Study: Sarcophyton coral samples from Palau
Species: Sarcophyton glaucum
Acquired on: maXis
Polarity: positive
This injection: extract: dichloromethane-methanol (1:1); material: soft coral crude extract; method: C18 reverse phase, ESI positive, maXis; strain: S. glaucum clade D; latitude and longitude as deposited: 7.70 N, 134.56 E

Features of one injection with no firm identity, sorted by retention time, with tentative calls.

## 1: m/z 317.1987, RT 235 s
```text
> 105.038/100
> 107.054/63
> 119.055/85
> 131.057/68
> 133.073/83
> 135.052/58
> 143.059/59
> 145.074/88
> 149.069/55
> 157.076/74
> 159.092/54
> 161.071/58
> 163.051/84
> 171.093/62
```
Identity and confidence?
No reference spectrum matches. Formula: undetermined. Fragments with one fitting formula: 157.076 C10H9N2+.

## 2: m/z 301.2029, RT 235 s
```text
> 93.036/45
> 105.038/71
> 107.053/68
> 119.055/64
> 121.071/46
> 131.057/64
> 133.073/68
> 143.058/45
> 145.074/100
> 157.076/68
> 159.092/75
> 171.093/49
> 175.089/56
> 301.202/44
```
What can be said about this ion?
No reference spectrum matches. Formula: undetermined. Fragments with one fitting formula: 157.076 C10H9N2+.

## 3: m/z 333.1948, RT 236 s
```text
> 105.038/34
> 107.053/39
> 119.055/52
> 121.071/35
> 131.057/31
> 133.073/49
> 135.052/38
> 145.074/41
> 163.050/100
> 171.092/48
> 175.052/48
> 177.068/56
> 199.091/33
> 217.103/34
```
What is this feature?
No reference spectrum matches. Formula: undetermined. Fragments with one fitting formula: 171.092 C11H11N2+.

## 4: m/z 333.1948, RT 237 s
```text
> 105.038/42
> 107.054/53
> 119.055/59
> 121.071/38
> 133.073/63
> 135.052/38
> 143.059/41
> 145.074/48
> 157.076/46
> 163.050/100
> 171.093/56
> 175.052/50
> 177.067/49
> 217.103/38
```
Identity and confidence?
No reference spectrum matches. Formula: undetermined. Fragments with one fitting formula: 157.076 C10H9N2+.

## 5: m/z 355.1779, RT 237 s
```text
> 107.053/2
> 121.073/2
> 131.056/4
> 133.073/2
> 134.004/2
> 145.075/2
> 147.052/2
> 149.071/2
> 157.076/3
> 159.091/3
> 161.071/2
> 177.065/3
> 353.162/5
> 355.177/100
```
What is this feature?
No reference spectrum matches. Formula: undetermined. Fragments with one fitting formula: 157.076 C10H9N2+.

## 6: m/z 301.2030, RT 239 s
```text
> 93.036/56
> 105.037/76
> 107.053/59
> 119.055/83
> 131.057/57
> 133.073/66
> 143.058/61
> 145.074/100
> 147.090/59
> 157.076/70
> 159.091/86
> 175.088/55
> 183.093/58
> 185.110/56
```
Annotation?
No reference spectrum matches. Formula: undetermined. Fragments with one fitting formula: 157.076 C10H9N2+.

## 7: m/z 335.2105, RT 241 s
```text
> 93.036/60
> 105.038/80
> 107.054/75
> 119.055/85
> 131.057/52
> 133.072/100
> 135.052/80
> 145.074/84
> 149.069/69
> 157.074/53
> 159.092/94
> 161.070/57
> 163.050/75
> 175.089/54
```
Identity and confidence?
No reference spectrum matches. Formula: undetermined.

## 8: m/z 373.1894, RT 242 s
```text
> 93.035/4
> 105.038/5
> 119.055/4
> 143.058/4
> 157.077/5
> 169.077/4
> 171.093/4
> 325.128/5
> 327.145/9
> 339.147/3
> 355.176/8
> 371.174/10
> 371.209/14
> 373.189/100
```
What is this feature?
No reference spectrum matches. Formula: undetermined.

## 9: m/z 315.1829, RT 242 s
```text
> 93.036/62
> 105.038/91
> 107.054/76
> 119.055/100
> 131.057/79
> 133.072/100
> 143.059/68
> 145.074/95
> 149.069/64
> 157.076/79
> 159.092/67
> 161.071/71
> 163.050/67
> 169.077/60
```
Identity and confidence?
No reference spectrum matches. Formula: undetermined. Fragments with one fitting formula: 157.076 C10H9N2+.

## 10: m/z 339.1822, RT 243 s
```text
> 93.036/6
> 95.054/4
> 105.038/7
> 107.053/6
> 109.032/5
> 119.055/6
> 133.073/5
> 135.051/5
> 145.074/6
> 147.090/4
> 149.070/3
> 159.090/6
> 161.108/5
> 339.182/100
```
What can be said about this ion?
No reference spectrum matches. Formula: undetermined. Fragments with one fitting formula: 161.108 C10H13N2+.

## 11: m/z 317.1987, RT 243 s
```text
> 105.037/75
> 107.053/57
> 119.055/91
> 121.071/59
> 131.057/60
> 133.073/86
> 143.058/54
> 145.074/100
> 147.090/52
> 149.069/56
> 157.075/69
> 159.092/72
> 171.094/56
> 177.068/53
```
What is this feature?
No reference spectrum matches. Formula: undetermined.

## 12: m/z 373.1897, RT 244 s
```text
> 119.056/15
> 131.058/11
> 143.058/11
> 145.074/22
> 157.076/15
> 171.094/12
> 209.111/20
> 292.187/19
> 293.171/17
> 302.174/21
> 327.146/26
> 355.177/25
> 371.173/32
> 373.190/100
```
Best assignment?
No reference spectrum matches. Formula: undetermined. Precursor loses H2O to 355.177, C2H6O to 327.146. Fragments with one fitting formula: 157.076 C10H9N2+.

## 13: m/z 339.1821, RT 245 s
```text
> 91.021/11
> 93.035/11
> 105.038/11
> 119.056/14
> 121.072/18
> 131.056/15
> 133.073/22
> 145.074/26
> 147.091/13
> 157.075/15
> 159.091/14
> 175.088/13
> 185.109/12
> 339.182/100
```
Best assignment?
Best ion formula, uncertain: C18H27O6+. May be an in-source fragment. Much of the strong signal is not assigned to this ion.

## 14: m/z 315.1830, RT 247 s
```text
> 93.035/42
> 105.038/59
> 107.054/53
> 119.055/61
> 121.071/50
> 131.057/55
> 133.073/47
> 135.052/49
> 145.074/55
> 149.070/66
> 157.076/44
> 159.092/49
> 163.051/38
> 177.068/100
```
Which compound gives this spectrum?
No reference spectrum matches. Formula: undetermined. Fragments with one fitting formula: 157.076 C10H9N2+.

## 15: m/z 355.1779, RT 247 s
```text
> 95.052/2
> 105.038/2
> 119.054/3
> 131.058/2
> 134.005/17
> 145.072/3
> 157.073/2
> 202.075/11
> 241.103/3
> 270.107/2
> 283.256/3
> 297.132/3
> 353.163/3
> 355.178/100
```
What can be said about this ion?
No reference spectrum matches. Formula: undetermined.

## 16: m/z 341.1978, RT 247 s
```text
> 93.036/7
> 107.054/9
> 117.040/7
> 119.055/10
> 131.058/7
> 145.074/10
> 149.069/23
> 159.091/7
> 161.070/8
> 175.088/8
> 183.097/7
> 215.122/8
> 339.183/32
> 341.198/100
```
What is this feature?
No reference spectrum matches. Formula: undetermined.

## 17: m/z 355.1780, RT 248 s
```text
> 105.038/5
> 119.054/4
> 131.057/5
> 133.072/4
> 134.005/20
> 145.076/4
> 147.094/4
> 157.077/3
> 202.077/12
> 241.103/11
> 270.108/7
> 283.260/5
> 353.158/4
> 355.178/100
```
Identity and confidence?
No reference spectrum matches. Formula: undetermined. Fragments with one fitting formula: 145.076 C9H9N2+.

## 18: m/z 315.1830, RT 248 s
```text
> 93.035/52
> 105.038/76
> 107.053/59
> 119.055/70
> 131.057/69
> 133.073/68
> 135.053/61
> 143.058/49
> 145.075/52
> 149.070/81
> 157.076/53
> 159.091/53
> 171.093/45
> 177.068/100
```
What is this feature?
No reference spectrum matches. Formula: undetermined. Fragments with one fitting formula: 157.076 C10H9N2+.

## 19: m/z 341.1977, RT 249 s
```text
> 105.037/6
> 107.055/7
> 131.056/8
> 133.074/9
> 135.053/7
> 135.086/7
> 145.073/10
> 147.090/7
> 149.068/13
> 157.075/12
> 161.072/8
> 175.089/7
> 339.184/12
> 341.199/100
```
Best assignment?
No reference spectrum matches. Formula: undetermined.

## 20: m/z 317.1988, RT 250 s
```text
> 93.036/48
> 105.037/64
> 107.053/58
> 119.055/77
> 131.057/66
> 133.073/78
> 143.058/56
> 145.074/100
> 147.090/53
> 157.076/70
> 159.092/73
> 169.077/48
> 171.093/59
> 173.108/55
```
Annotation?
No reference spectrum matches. Formula: undetermined. Fragments with one fitting formula: 157.076 C10H9N2+.

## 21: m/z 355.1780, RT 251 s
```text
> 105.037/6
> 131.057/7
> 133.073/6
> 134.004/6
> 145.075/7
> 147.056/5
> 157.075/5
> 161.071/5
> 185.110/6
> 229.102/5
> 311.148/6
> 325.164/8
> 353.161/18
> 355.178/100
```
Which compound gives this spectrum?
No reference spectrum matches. Formula: undetermined.

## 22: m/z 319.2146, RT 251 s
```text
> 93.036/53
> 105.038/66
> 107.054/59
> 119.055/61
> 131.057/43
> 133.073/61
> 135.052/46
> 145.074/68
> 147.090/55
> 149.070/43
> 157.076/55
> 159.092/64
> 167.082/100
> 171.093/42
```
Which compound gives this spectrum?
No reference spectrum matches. Formula: undetermined. Fragments with one fitting formula: 157.076 C10H9N2+.

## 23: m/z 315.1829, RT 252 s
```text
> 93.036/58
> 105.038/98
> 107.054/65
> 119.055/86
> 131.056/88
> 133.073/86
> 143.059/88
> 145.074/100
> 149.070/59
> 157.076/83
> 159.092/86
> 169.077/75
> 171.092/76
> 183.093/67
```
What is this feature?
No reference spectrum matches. Formula: undetermined. Fragments with one fitting formula: 169.077 C11H9N2+, 157.076 C10H9N2+.

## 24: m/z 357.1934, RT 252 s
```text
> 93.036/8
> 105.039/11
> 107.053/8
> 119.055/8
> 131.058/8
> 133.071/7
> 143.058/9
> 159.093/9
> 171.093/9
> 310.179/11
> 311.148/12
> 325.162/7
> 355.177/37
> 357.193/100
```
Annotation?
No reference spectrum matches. Formula: undetermined.

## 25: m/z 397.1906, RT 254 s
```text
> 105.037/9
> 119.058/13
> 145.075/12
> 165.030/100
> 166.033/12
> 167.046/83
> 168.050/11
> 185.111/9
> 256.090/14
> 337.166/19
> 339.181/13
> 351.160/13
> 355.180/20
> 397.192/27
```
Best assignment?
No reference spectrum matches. Formula: undetermined. Precursor loses C2H2O to 355.180.

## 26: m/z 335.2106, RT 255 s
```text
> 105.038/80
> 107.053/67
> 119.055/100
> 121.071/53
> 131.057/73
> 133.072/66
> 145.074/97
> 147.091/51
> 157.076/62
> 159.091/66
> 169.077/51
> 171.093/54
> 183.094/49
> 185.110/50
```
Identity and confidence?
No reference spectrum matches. Formula: undetermined. Fragments with one fitting formula: 157.076 C10H9N2+.

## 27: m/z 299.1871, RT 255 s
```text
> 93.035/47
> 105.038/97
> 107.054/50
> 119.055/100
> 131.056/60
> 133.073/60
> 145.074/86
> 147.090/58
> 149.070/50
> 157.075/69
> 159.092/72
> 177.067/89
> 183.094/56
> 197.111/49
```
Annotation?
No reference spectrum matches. Formula: undetermined.

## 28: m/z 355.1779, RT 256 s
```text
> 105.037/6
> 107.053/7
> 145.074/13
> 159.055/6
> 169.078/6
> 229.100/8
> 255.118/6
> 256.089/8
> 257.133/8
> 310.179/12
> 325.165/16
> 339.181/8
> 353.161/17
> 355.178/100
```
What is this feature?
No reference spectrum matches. Formula: undetermined. Fragments with one fitting formula: 159.055 C9H7N2O+.

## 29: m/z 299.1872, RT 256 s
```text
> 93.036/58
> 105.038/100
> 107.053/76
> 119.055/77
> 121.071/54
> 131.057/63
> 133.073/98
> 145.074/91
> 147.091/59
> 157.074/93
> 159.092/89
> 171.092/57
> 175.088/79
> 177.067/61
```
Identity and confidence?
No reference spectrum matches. Formula: undetermined. Fragments with one fitting formula: 171.092 C11H11N2+.
